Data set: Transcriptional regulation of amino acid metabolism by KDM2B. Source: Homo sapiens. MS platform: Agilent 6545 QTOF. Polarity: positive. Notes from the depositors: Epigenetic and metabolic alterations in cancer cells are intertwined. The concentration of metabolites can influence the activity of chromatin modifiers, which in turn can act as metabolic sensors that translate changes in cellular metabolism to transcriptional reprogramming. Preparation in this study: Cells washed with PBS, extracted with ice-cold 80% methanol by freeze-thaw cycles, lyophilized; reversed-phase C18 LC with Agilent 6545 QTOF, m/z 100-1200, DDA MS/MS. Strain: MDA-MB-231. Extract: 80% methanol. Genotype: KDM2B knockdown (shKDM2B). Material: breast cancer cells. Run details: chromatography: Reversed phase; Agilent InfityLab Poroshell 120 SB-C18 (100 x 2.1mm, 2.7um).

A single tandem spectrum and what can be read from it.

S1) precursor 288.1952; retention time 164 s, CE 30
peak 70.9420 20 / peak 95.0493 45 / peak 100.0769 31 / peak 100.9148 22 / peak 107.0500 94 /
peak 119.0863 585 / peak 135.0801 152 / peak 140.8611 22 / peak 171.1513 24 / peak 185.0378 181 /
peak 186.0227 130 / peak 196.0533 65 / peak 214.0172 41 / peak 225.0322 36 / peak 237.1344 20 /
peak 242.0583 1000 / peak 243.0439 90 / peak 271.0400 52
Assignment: Ion C18H26NO2+, likely [M+NH4]+ of C18H22O2; structure open. Much of the strong signal is not assigned to this ion.
